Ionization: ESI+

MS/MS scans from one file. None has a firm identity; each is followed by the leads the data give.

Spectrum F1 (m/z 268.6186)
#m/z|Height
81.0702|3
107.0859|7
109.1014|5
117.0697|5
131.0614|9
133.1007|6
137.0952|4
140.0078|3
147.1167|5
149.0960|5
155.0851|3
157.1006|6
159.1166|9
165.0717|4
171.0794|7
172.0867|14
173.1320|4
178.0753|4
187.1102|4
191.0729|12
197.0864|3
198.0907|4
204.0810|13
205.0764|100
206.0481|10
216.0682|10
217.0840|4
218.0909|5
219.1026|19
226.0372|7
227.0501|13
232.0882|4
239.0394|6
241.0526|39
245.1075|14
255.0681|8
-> No confident match or formula.

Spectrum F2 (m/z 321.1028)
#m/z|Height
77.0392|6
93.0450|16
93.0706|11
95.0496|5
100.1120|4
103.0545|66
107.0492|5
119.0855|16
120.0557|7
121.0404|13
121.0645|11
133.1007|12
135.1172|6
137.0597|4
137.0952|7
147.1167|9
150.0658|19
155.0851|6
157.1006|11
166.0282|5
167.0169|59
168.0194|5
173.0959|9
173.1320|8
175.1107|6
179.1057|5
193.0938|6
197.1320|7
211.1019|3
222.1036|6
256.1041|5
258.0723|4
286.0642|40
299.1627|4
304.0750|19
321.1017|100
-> Likely formula C14H16N4O3S ([M+H]+, ion C14H17N4O3S+). Likely class: Benzene and substituted derivatives. (p = 0.82).
Candidates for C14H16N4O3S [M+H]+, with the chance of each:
Cc1cnc(C(=O)NCCc2ccc(S(N)(=O)=O)cc2)cn1 0.42
Cc1cncc(C(=O)NCCc2ccc(S(N)(=O)=O)cc2)n1 0.06
Cc1cnc(C(=O)NCCc2ccccc2S(N)(=O)=O)cn1 0.03
not listed 0.49
Assigned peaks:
321.1017 C14H17N4O3S+ precursor
304.0750 C14H14N3O3S+
286.0642 C14H12N3O2S+
222.1036 C14H12N3+
173.0959 C12H13O+
167.0169 C8H7O2S+
166.0282 C3H8N3O3S+
155.0851 C12H11+
150.0658 C7H8N3O+
147.1167 C11H15+
137.0952 C7H11N3+•
137.0597 C8H9O2+
135.1172 C10H15+
133.1007 C10H13+
121.0645 C8H9O+
121.0404 C6H5N2O+
120.0557 C6H6N3+
119.0855 C9H11+
107.0492 C7H7O+
103.0545 C8H7+
93.0706 C7H9+
93.0450 C5H5N2+
77.0392 C6H5+

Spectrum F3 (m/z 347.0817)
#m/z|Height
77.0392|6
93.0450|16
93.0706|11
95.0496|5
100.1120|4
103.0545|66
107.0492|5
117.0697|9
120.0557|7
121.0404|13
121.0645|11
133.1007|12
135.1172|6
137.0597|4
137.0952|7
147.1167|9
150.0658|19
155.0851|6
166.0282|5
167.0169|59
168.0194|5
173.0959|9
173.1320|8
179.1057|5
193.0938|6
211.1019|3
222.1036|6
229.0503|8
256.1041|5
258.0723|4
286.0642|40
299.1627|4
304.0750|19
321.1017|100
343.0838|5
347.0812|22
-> Mass differences fit HNCO to 304.0750, C6H12O6 to 167.0169. Small ions: 135.1172 C10H15+, 120.0557 C6H6N3+, 117.0697 C9H9+, 103.0545 C8H7+, 93.0706 C7H9+, 93.0450 C5H5N2+, 77.0392 C6H5+.

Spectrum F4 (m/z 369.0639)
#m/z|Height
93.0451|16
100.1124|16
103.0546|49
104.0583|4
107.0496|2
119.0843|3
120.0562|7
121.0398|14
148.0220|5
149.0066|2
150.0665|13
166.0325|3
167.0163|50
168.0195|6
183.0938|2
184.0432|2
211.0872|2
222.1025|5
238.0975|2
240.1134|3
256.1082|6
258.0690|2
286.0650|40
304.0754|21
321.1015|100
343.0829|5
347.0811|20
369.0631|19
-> Small ions: 103.0546 C8H7+, 100.1124 C6H14N+, 93.0451 C5H5N2+.

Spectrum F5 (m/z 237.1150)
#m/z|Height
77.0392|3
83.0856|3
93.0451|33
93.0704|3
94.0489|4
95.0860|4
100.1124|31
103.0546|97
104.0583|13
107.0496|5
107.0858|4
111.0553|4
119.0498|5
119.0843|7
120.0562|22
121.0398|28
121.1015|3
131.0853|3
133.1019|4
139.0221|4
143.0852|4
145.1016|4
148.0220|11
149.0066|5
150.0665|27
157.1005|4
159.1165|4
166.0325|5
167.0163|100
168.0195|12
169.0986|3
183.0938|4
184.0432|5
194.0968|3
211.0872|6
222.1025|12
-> Small ions: 103.0546 C8H7+, 93.0451 C5H5N2+.

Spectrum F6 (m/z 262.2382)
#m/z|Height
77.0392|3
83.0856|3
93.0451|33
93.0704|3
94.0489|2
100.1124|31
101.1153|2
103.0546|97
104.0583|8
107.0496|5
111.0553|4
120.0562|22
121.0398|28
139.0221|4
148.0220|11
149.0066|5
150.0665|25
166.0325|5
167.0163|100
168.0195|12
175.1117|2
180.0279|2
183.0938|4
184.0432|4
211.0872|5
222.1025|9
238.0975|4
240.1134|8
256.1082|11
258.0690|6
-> Small ions: 100.1124 C6H14N+.

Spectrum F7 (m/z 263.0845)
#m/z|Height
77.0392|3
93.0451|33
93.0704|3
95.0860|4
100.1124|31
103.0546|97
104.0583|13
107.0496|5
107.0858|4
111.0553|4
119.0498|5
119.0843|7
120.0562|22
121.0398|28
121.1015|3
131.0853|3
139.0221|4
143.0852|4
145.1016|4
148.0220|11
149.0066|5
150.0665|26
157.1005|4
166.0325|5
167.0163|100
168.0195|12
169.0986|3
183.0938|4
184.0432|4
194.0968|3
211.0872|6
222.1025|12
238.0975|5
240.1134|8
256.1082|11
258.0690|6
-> Candidate ion formulas, none certain: C13H15N2O2S+, score 0.12. Small ions: 103.0546 C8H7+, 93.0451 C5H5N2+.

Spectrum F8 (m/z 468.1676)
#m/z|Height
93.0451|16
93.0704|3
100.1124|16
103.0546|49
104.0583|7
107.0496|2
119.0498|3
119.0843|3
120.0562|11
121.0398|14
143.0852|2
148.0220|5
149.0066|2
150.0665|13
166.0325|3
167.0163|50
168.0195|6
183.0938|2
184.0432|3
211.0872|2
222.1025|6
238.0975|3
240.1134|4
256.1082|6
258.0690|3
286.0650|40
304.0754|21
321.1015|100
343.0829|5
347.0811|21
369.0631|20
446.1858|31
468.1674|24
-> Likely formula C21H27N5O4S ([M+Na]+, ion C21H27N5NaO4S+). (p = 0.89).
Assigned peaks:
468.1674 C21H27N5NaO4S+ precursor
369.0631 C15H14N4NaO4S+
343.0829 C14H16N4NaO3S+
167.0163 C8H7O2S+
150.0665 C7H8N3O+
148.0220 C8H6NS+
121.0398 C6H5N2O+
120.0562 C6H6N3+
103.0546 C8H7+
100.1124 C6H14N+
93.0451 C5H5N2+
